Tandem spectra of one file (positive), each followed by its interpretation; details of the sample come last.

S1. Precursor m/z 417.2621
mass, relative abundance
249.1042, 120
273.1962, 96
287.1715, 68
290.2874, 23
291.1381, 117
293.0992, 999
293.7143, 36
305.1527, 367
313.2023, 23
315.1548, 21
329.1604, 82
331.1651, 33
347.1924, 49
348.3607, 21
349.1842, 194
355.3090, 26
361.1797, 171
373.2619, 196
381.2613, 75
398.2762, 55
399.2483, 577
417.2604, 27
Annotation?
Tentative composition C25H37O5+. A better scan would help confirm this. Some main peaks are unassigned, so the spectrum may be mixed. Retention time: 6.7 min.

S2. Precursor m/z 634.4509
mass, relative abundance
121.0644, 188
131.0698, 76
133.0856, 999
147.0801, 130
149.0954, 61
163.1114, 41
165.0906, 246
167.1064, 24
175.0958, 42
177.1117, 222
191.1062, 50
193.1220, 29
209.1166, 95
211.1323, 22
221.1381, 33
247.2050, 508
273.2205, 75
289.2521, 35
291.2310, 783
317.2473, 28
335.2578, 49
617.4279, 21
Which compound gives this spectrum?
Tentatively Nonoxynol-9, CCCCCCCCCc1ccc(OCCOCCOCCOCCOCCOCCOCCOCCOCCO)cc1 (C33H60O10, [M+NH4]+). Class: Phenol ethers. Retention time: 6.7 min.
Peak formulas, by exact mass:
335.2578: C21H35O3+
291.2310: C19H31O2+
273.2205: C19H29O+
247.2050: C17H27O+
209.1166: C12H17O3+
191.1062: C12H15O2+
177.1117: C8H17O4+
175.0958: C8H15O4+
165.0906: C10H13O2+
163.1114: C11H15O+
149.0954: C10H13O+
147.0801: C10H11O+
133.0856: C6H13O3+
131.0698: C6H11O3+
121.0644: C8H9O+
Candidates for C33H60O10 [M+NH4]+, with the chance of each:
0.52 Nonoxynol-9, CCCCCCCCCc1ccc(OCCOCCOCCOCCOCCOCCOCCOCCOCCO)cc1
0.07 CCC(C)CCC(CC)c1ccc(OCCOCCOCCOCCOCCOCCOCCOCCOCCO)cc1
0.06 CCC(C)CC(C)(CC)c1ccc(OCCOCCOCCOCCOCCOCCOCCOCCOCCO)cc1
0.05 CCCCCCC(C)(C)c1ccc(OCCOCCOCCOCCOCCOCCOCCOCCOCCO)cc1
0.30 not listed

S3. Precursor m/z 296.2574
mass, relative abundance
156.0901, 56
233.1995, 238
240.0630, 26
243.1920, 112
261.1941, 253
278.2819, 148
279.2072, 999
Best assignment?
Ion formula C18H34NO2+; adduct and structure open. A better scan would help confirm this. Some main peaks are unassigned, so the spectrum may be mixed. Retention time: 6.8 min.

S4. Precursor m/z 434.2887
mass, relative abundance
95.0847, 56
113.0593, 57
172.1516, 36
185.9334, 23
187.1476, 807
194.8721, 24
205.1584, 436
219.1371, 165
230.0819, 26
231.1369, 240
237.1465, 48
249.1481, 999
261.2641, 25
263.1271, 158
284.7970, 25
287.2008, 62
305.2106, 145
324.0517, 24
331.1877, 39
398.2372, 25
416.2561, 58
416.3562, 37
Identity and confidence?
Tentative composition C25H40NO5+. Retention time: 6.8 min.
Peak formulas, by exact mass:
305.2106: C19H29O3+
263.1271: C15H19O4+
249.1481: C15H21O3+
231.1369: C15H19O2+
219.1371: C14H19O2+
205.1584: C14H21O+
187.1476: C14H19+
113.0593: C6H9O2+
95.0847: C7H11+

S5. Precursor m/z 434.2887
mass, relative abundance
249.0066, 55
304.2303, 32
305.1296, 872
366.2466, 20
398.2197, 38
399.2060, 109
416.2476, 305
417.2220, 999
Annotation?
Tentative composition C25H40NO5+. A better scan would help confirm this. Some main peaks are unassigned, so the spectrum may be mixed. Retention time: 6.8 min.

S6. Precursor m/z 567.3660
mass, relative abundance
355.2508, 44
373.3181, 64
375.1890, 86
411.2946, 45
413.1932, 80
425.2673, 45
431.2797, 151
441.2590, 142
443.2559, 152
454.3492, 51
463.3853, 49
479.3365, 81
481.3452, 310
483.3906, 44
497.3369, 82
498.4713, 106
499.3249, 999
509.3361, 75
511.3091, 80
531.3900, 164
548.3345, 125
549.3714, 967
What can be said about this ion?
Ion formula C35H51O6+; adduct and structure open. A better scan would help confirm this. Retention time: 6.8 min.

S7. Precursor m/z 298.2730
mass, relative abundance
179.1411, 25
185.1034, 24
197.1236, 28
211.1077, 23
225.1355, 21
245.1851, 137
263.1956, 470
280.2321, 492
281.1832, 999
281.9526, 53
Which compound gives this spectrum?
Ion formula C18H36NO2+; adduct and structure open. A better scan would help confirm this. Some main peaks are unassigned, so the spectrum may be mixed. Retention time: 6.8 min.

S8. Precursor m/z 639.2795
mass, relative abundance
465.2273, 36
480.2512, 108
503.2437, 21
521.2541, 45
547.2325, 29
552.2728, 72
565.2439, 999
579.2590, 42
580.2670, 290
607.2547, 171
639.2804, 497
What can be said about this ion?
Tentative composition C36H39N4O7+. Retention time: 6.8 min.
Peak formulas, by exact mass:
639.2804: C36H39N4O7+ precursor
607.2547: C35H35N4O6+
579.2590: C34H35N4O5+
552.2728: C35H38NO5+
480.2512: C32H34NO3+

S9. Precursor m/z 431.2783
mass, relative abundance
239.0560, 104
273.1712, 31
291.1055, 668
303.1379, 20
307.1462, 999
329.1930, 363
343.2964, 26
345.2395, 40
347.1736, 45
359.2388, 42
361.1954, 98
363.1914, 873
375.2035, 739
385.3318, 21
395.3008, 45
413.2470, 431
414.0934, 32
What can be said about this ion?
Ion formula C26H39O5+; adduct and structure open. A better scan would help confirm this. Some main peaks are unassigned, so the spectrum may be mixed. Retention time: 6.8 min.

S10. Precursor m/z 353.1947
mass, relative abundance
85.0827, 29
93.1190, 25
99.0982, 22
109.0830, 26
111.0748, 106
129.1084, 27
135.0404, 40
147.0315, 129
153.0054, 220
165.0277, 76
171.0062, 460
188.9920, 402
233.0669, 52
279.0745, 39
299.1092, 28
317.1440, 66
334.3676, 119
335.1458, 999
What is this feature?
Ion formula C19H29O6+; adduct and structure open. A better scan would help confirm this. Some main peaks are unassigned, so the spectrum may be mixed. Retention time: 6.9 min.

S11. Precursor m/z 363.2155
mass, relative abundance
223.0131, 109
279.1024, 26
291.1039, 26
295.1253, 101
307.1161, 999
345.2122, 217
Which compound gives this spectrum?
Ion formula C21H31O5+; adduct and structure open. A better scan would help confirm this. Some main peaks are unassigned, so the spectrum may be mixed. Retention time: 6.9 min.

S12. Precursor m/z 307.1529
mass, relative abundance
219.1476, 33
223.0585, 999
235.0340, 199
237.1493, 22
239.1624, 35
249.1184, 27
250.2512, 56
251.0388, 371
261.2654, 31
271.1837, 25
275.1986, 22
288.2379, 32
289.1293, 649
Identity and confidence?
Tentative composition C17H23O5+. Some main peaks are unassigned, so the spectrum may be mixed. Retention time: 6.9 min.

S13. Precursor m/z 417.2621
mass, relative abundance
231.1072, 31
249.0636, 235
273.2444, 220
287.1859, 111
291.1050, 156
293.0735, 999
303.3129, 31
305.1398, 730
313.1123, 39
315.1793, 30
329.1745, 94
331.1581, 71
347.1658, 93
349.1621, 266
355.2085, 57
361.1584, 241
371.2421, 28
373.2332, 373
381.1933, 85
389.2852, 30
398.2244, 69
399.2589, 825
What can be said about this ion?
Tentative composition C25H37O5+. A better scan would help confirm this. Some main peaks are unassigned, so the spectrum may be mixed. Retention time: 6.9 min.

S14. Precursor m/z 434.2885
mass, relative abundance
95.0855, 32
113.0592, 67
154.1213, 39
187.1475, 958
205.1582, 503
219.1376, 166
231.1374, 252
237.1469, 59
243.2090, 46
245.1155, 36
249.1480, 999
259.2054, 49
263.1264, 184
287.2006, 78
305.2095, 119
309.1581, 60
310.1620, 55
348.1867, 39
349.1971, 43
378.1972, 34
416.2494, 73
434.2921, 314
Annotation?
Tentative composition C25H40NO5+. Retention time: 6.9 min.
Peak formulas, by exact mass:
434.2921: C25H40NO5+ precursor
305.2095: C19H29O3+
287.2006: C19H27O2+
263.1264: C15H19O4+
259.2054: C18H27O+
249.1480: C15H21O3+
243.2090: C18H27+
237.1469: C14H21O3+
231.1374: C15H19O2+
219.1376: C14H19O2+
205.1582: C14H21O+
187.1475: C14H19+
113.0592: C6H9O2+

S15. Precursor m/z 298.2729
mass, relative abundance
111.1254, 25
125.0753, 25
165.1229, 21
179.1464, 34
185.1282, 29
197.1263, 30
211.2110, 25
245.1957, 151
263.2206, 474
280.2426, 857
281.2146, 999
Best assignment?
Ion formula C18H36NO2+; adduct and structure open. A better scan would help confirm this. Some main peaks are unassigned, so the spectrum may be mixed. Retention time: 6.9 min.

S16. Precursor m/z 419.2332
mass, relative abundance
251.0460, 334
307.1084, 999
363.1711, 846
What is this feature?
Tentatively CC(C)(C)c1ccc(OP(=O)(O)Oc2ccccc2C(C)(C)C)c(C(C)(C)C)c1 or a related isomer (C24H35O4P, [M+H]+). Class: Organic phosphoric acids and derivatives. Retention time: 6.9 min.
Peak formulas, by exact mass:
363.1711: C20H28O4P+
307.1084: C16H20O4P+
251.0460: C12H12O4P+
Candidates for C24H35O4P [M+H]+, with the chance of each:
0.22 CC(C)(C)c1ccc(OP(=O)(O)Oc2ccccc2C(C)(C)C)c(C(C)(C)C)c1
0.05 CC(C)(C)c1ccc(OP(=O)(O)Oc2ccc(C(C)(C)C)cc2C(C)(C)C)cc1 (in silico)
0.73 not listed

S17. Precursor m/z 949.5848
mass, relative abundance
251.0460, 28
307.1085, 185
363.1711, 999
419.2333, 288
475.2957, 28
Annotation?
Tentative composition C56H87O8P2+. Retention time: 7.0 min.
Peak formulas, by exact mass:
419.2333: C24H36O4P+
363.1711: C20H28O4P+
307.1085: C16H20O4P+
Candidates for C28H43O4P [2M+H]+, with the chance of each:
0.30 bis(2,4-ditert-butylphenyl) hydrogen phosphate, CC(C)(C)c1ccc(OP(=O)(O)Oc2ccc(C(C)(C)C)cc2C(C)(C)C)c(C(C)(C)C)c1
0.06 bis(2,6-ditert-butylphenyl) hydrogen phosphate, CC(C)(C)c1cccc(C(C)(C)C)c1OP(=O)(O)Oc1c(C(C)(C)C)cccc1C(C)(C)C
0.03 bis(2,3-ditert-butylphenyl) hydrogen phosphate, CC(C)(C)c1cccc(OP(=O)(O)Oc2cccc(C(C)(C)C)c2C(C)(C)C)c1C(C)(C)C
0.61 not listed

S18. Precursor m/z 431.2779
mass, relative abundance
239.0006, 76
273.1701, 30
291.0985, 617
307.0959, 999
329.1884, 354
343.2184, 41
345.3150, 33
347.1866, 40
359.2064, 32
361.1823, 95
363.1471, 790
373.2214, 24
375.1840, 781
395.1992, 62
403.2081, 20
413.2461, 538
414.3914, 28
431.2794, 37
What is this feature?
Ion formula C26H39O5+; adduct and structure open. A better scan would help confirm this. Some main peaks are unassigned, so the spectrum may be mixed. Retention time: 7.0 min.

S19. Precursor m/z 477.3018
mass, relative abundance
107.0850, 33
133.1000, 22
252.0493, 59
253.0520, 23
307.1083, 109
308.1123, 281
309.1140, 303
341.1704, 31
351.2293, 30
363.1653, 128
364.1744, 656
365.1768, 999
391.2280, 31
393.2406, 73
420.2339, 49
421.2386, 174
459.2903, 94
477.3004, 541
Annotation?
Tentative composition C28H44O4P+. The selected precursor is its M+2 isotope peak. Retention time: 7.0 min.

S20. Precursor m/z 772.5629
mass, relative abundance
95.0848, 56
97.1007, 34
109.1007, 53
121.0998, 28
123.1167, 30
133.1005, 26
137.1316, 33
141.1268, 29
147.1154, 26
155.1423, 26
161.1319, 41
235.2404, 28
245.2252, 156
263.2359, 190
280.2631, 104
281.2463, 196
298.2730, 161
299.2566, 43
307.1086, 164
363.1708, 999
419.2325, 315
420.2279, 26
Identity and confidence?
Small ions: 109.1007 C8H13+, 95.0848 C7H11+. Formula: undetermined. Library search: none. Retention time: 7.0 min.

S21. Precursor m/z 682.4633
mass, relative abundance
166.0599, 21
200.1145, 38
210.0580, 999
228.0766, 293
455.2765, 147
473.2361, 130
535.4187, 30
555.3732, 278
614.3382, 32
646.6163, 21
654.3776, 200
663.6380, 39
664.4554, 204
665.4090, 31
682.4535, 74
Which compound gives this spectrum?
Ion formula C36H64N3O9+; adduct and structure open. A better scan would help confirm this. Retention time: 7.0 min.

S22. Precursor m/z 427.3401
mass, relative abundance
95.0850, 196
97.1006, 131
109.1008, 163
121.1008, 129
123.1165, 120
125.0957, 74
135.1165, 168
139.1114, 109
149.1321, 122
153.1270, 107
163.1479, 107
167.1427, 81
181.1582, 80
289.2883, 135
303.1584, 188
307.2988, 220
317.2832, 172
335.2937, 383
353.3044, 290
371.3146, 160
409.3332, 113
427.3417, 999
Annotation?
Likely the lipid MG 22:1;O2 (C25H48O6, [M+H-H2O]+). Retention time: 7.0 min.
Peak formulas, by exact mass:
427.3417: C25H47O5+ precursor
371.3146: C22H43O4+
353.3044: C22H41O3+
335.2937: C22H39O2+
317.2832: C22H37O+
307.2988: C21H39O+
289.2883: C21H37+
181.1582: C12H21O+
167.1427: C11H19O+
163.1479: C12H19+
153.1270: C10H17O+
149.1321: C11H17+
139.1114: C9H15O+
135.1165: C10H15+
125.0957: C8H13O+
123.1165: C9H15+
121.1008: C9H13+
109.1008: C8H13+
97.1006: C7H13+
95.0850: C7H11+

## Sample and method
Source given for the study: soil microbial community
Instrument: LTQ Orbitrap Velos Pro
Preparation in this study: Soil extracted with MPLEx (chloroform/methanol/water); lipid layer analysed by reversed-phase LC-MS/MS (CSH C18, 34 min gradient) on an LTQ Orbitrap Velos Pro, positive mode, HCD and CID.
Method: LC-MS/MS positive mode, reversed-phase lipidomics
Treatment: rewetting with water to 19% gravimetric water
Material: arid grassland soil
Time: 30 min after wet-up
Study: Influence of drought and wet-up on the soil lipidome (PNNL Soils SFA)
Tags: soil lipidomics, drought, wet-up
